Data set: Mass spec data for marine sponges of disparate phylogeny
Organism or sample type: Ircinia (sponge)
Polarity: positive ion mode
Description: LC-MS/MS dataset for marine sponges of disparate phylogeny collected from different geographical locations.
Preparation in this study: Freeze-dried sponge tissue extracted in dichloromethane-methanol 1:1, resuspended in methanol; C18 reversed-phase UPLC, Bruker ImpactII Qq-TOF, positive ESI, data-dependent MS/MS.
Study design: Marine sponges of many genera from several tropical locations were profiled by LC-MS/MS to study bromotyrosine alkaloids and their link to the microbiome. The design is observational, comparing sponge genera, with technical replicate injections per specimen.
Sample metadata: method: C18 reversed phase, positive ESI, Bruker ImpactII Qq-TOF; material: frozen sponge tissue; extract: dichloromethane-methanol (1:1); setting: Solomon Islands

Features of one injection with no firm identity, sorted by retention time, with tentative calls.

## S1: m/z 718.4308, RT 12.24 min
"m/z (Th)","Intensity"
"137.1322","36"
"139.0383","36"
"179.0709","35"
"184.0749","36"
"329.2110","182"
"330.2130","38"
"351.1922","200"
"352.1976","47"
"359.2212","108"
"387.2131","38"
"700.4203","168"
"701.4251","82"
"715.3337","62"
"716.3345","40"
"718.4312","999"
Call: Candidate ion formulas, none certain: C43H60NO8+ (score 0.50, explains 83%); C36H65NO11P+ (score 0.18, explains 88%). Precursor loses H2O to 700.4203.

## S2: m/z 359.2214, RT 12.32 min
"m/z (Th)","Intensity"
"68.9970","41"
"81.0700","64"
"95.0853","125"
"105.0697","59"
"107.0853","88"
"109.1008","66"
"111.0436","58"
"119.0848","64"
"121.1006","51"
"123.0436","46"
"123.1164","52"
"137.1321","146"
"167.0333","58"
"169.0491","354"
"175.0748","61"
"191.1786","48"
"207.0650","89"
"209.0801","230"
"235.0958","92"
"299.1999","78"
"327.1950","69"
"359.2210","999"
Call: Ion C22H31O4+, likely [M+H]+ of C22H30O4; structure open. Confidence 0.83.
Fragment ions: 68.9970 = C3HO2+; 81.0700 = C6H9+; 95.0853 = C7H11+; 105.0697 = C8H9+; 107.0853 = C8H11+; 109.1008 = C8H13+; 111.0436 = C6H7O2+; 119.0848 = C9H11+; 121.1006 = C9H13+; 123.0436 = C7H7O2+; 123.1164 = C9H15+; 167.0333 = C8H7O4+ loss of C14H24; 169.0491 = C8H9O4+ loss of C14H22; 175.0748 = C11H11O2+ loss of C11H20O2; 191.1786 = C14H23+ loss of C8H8O4; 207.0650 = C11H11O4+ loss of C11H20; 209.0801 = C11H13O4+ loss of C11H18; 235.0958 = C13H15O4+ loss of C9H16; 299.1999 = C20H27O2+ loss of C2H4O2; 327.1950 = C21H27O3+ loss of CH4O; 359.2210 = precursor

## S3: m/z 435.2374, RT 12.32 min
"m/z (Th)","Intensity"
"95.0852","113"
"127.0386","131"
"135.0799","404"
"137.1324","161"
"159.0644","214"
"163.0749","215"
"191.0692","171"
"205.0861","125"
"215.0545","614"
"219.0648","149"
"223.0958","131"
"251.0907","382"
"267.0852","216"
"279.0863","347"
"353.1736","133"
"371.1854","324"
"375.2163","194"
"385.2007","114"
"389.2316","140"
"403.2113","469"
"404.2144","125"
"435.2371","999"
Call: Ion C24H35O7+, likely [M+H]+ of C24H34O7; structure open. Confidence 0.79.
Fragment ions: 95.0852 = C7H11+; 127.0386 = C6H7O3+; 135.0799 = C9H11O+; 159.0644 = C7H11O4+; 163.0749 = C10H11O2+; 191.0692 = C11H11O3+; 205.0861 = C12H13O3+; 215.0545 = C9H11O6+; 219.0648 = C12H11O4+; 223.0958 = C12H15O4+; 251.0907 = C13H15O5+ loss of C11H20O2; 267.0852 = C13H15O6+ loss of C11H20O; 279.0863 = C14H15O6+ loss of C10H20O; 353.1736 = C22H25O4+ loss of C2H10O3; 371.1854 = C22H27O5+ loss of C2H8O2; 375.2163 = C22H31O5+ loss of C2H4O2; 385.2007 = C23H29O5+ loss of CH6O2; 389.2316 = C23H33O5+ loss of CH2O2; 403.2113 = C23H31O6+ loss of CH4O; 435.2371 = precursor

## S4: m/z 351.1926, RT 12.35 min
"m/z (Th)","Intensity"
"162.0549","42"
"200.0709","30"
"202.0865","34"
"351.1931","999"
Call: Best ion formula, uncertain: C18H27N2O5+. Confidence 0.52.
Fragment ions: 162.0549 = C9H8NO2+ loss of C9H19NO3; 202.0865 = C12H12NO2+ loss of C6H15NO3; 351.1931 = precursor

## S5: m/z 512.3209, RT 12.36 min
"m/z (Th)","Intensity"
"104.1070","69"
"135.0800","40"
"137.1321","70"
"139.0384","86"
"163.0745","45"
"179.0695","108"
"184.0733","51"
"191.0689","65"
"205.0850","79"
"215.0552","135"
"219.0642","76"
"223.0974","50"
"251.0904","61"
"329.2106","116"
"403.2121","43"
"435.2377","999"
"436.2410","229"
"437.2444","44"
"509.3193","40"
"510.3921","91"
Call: Fragments with one fitting formula: 104.1070 C5H14NO+.

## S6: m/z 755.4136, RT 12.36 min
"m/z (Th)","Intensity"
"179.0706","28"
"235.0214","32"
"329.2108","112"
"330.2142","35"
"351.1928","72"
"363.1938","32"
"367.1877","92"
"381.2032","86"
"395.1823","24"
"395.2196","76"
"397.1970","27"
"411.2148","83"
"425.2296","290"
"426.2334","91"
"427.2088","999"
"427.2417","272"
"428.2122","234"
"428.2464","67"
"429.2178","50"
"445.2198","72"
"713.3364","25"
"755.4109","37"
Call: Candidate ion formulas, none certain: C46H59O9+ (score 0.20, explains 92%).

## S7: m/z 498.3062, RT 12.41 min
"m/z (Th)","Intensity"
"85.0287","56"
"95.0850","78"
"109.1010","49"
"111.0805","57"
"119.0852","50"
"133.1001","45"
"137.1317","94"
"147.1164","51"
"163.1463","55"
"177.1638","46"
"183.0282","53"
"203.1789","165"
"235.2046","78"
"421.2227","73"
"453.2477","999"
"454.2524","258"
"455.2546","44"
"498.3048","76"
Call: Candidate ion formulas, none certain: C26H44NO8+ (score 0.60, explains 96%). Under C26H44NO8+: fragment formulas: 453.2477 C24H37O8+, 421.2227 C23H33O7+, 235.2046 C16H27O+, 203.1789 C15H23+, 183.0282 C8H7O5+, 147.1164 C11H15+, 133.1001 C10H13+, 119.0852 C9H11+, 111.0805 C7H11O+, 109.1010 C8H13+, 95.0850 C7H11+, 85.0287 C4H5O2+. Precursor loses C2H7N to 453.2477.

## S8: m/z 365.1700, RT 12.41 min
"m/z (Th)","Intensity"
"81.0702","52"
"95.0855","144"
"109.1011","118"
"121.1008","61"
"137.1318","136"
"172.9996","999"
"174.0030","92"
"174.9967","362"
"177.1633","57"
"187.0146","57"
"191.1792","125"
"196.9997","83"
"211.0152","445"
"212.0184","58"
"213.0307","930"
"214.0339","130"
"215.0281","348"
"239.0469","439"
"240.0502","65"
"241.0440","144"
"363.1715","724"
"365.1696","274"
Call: Fragments with one fitting formula: 121.1008 C9H13+, 109.1011 C8H13+, 95.0855 C7H11+, 81.0702 C6H9+.

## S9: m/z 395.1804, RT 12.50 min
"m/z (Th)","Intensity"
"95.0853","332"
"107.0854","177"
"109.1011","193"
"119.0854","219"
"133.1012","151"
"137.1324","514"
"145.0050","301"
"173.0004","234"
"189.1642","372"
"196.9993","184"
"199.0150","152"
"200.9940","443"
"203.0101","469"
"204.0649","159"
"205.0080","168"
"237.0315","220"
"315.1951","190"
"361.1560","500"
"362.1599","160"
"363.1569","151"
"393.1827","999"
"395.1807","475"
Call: Fragments with one fitting formula: 133.1012 C10H13+, 119.0854 C9H11+, 109.1011 C8H13+, 107.0854 C8H11+, 95.0853 C7H11+.

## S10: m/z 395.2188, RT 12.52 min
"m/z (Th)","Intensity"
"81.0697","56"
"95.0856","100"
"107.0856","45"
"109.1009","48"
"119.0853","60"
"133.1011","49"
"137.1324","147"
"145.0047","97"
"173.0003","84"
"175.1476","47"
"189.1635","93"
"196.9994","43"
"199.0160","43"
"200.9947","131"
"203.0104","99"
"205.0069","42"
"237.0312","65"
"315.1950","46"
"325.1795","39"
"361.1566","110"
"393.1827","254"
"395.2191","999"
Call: Ion C23H32NaO4+, likely [M+Na]+ of C23H32O4; structure open. Confidence 0.88.
Fragment ions: 81.0697 = C6H9+; 95.0856 = C7H11+; 107.0856 = C8H11+; 109.1009 = C8H13+; 119.0853 = C9H11+; 133.1011 = C10H13+; 175.1476 = C13H19+; 189.1635 = C14H21+; 395.2191 = precursor

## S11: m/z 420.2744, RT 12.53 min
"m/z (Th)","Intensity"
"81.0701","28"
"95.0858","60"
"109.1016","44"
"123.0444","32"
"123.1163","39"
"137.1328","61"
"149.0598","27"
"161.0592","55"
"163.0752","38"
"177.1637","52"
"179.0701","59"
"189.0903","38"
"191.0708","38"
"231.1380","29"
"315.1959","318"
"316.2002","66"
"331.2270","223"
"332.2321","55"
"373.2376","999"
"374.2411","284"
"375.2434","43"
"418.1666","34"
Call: Best ion formula, uncertain: C24H38NO5+. Confidence 0.58.
Fragment ions: 95.0858 = C7H11+; 109.1016 = C8H13+; 161.0592 = C10H9O2+; 179.0701 = C10H11O3+; 315.1959 = C20H27O3+ loss of C4H11NO2; 331.2270 = C21H31O3+ loss of C3H7NO2; 373.2376 = C23H33O4+ loss of CH5NO

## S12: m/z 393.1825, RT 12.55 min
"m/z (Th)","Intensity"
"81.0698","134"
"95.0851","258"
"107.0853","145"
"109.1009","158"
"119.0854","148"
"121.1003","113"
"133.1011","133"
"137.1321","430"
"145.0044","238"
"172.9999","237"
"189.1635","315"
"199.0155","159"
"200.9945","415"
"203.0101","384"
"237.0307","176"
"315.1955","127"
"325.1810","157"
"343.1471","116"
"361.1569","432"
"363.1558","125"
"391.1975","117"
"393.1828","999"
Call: Ion C22H30ClO4+, likely [M+H]+ of C22H29ClO4; structure open. Confidence 0.78.
Fragment ions: 81.0698 = C6H9+; 95.0851 = C7H11+; 107.0853 = C8H11+; 109.1009 = C8H13+; 119.0854 = C9H11+; 121.1003 = C9H13+; 133.1011 = C10H13+; 145.0044 = C6H6ClO2+; 172.9999 = C7H6ClO3+; 189.1635 = C14H21+; 199.0155 = C9H8ClO3+ loss of C13H22O; 200.9945 = C8H6ClO4+ loss of C14H24; 203.0101 = C8H8ClO4+ loss of C14H22; 237.0307 = C12H10ClO3+ loss of C10H20O; 315.1955 = C20H27O3+ loss of C2H3ClO; 325.1810 = C21H25O3+ loss of CH5ClO; 343.1471 = C21H24ClO2+ loss of CH6O2; 361.1569 = C21H26ClO3+ loss of CH4O; 393.1828 = precursor

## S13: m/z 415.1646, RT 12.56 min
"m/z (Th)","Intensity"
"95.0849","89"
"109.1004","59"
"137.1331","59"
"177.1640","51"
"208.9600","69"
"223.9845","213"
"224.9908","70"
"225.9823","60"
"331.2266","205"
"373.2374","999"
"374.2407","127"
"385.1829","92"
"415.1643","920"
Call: Best ion formula, uncertain: C22H29ClNaO4+. Another ion of the same compound would help confirm this. Some main peaks are unassigned, so the spectrum may be mixed.

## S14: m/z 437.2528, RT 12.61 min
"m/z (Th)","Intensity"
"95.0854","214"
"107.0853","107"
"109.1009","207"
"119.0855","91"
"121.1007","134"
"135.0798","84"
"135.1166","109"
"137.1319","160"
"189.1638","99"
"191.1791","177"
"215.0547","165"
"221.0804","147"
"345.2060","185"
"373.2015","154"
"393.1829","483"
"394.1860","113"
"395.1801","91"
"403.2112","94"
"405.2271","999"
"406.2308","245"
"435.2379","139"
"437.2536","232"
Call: Ion C24H37O7+, likely [M+H]+ of C24H36O7; structure open. Confidence 0.82.
Fragment ions: 95.0854 = C7H11+; 107.0853 = C8H11+; 109.1009 = C8H13+; 119.0855 = C9H11+; 121.1007 = C9H13+; 135.0798 = C9H11O+; 135.1166 = C10H15+; 189.1638 = C14H21+; 191.1791 = C14H23+; 215.0547 = C9H11O6+; 221.0804 = C12H13O4+; 345.2060 = C21H29O4+ loss of C3H8O3; 373.2015 = C22H29O5+ loss of C2H8O2; 403.2112 = C23H31O6+ loss of CH6O; 405.2271 = C23H33O6+ loss of CH4O; 437.2536 = precursor

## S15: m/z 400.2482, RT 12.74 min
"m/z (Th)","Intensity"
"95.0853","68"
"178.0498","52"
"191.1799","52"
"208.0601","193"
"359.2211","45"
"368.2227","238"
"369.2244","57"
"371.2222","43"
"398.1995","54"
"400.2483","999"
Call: Ion C24H34NO4+, likely [M+H]+ of C24H33NO4; structure open. Confidence 0.75.
Ranked candidates for C24H33NO4 [M+H]+: COC1NC(=O)c2cc(O)c3c(c21)OC1(C3)C(C)CCC2C(C)(C)CCCC21C (in silico) 0.09; COC1CC(C)(C)C2CCC(C)C3(C)Cc4cc(O)c5c(c4OC23C1)CNC5=O 0.07; something else 0.84
Fragment ions: 95.0853 = C7H11+; 178.0498 = C9H8NO3+; 191.1799 = C14H23+; 208.0601 = C10H10NO4+ loss of C14H24; 359.2211 = C22H31O4+ loss of C2H3N; 368.2227 = C23H30NO3+ loss of CH4O; 371.2222 = C23H31O4+ loss of CH3N; 400.2483 = precursor

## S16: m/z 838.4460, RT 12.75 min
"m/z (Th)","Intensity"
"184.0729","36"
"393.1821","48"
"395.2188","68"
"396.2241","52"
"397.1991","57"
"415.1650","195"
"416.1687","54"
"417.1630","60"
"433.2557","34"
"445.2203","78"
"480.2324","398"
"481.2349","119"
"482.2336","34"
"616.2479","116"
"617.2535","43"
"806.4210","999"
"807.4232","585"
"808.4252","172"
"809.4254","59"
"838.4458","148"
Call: Ion C45H64N3O12+, likely [M+H]+ of C45H63N3O12; structure open. Confidence 0.70.
Ranked candidates for C45H63N3O12 [M+H]+: COC1C=COC2(C)Oc3c(C)c(O)c4c(O)c(c(N5CCN(CC(C)C)CC5)c(O)c4c3C2=O)NC(=O)C(C)=CC=CC(C)C(O)C(C)C(O)C(C)C(OC(C)=O)C1C 0.35; something else 0.65
Fragment ions: 396.2241 = C17H34NO9+; 415.1650 = C25H23N2O4+; 480.2324 = C23H34N3O8+; 616.2479 = C30H38N3O11+; 806.4210 = C44H60N3O11+ loss of CH4O; 838.4458 = precursor

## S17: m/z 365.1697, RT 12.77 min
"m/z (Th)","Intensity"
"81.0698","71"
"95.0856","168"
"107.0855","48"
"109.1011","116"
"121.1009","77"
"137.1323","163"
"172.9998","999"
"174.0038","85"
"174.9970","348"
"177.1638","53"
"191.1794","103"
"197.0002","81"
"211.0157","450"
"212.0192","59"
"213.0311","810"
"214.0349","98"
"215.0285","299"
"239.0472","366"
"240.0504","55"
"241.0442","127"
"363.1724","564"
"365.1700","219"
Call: Fragments with one fitting formula: 121.1009 C9H13+, 109.1011 C8H13+, 95.0856 C7H11+, 81.0698 C6H9+.

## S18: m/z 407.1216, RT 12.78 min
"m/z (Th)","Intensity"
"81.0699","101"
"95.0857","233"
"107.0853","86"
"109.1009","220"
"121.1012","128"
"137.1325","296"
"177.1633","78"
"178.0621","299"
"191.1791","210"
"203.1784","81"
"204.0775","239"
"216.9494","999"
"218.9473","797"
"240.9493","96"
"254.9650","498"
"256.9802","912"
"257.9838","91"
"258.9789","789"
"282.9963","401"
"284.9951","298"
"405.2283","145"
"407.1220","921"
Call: Best ion formula, uncertain: C21H28BrO3+. Confidence 0.59.
Fragment ions: 81.0699 = C6H9+; 95.0857 = C7H11+; 107.0853 = C8H11+; 109.1009 = C8H13+; 121.1012 = C9H13+; 191.1791 = C14H23+; 203.1784 = C15H23+; 216.9494 = C7H6BrO3+ loss of C14H22; 240.9493 = C9H6BrO3+ loss of C12H22; 254.9650 = C10H8BrO3+ loss of C11H20; 256.9802 = C10H10BrO3+ loss of C11H18; 282.9963 = C12H12BrO3+ loss of C9H16; 407.1220 = precursor

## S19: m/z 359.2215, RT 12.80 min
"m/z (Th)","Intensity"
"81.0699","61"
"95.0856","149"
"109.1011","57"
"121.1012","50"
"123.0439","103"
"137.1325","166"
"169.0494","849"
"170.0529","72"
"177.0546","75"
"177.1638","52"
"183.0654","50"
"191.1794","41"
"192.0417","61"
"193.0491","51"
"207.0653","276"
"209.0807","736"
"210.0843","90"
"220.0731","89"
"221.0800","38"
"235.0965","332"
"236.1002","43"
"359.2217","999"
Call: Ion C22H31O4+, likely [M+H]+ of C22H30O4; structure open. Confidence 0.87.
Fragment ions: 81.0699 = C6H9+; 95.0856 = C7H11+; 109.1011 = C8H13+; 121.1012 = C9H13+; 123.0439 = C7H7O2+; 169.0494 = C8H9O4+ loss of C14H22; 177.0546 = C10H9O3+ loss of C12H22O; 183.0654 = C9H11O4+ loss of C13H20; 191.1794 = C14H23+ loss of C8H8O4; 193.0491 = C10H9O4+ loss of C12H22; 207.0653 = C11H11O4+ loss of C11H20; 209.0807 = C11H13O4+ loss of C11H18; 221.0800 = C12H13O4+ loss of C10H18; 235.0965 = C13H15O4+ loss of C9H16; 359.2217 = precursor

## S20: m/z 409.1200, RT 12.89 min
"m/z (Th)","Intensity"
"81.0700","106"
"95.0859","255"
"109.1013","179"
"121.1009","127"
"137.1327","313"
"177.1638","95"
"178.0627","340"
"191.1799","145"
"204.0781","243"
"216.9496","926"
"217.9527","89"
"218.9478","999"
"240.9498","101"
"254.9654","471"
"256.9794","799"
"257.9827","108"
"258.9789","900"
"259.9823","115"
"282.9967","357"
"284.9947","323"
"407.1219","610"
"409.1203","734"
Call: Fragments with one fitting formula: 121.1009 C9H13+, 109.1013 C8H13+, 95.0859 C7H11+, 81.0700 C6H9+.

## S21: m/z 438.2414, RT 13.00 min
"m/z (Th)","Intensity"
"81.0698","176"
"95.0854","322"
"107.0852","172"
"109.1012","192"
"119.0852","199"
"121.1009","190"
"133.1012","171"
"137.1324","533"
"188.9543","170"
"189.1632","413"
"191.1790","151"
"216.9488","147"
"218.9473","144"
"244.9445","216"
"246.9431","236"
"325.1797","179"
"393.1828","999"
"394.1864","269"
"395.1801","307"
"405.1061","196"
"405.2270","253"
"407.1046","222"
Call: Precursor loses C2H7N to 393.1828. Fragments with one fitting formula: 133.1012 C10H13+, 121.1009 C9H13+, 119.0852 C9H11+, 109.1012 C8H13+, 107.0852 C8H11+, 95.0854 C7H11+, 81.0698 C6H9+.

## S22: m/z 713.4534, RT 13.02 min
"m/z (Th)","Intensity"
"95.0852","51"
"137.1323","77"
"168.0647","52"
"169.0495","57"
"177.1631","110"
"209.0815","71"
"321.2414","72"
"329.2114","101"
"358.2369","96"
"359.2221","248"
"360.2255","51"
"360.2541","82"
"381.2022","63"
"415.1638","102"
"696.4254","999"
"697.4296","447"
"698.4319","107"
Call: Candidate ion formulas, none certain: C32H65N4O13+ (score 0.42, explains 100%); C37H65N2O11+ (score 0.19, explains 95%); C44H61N2O6+ (score 0.13, explains 100%). Precursor loses NH3 to 696.4254. Fragments with one fitting formula: 95.0852 C7H11+.
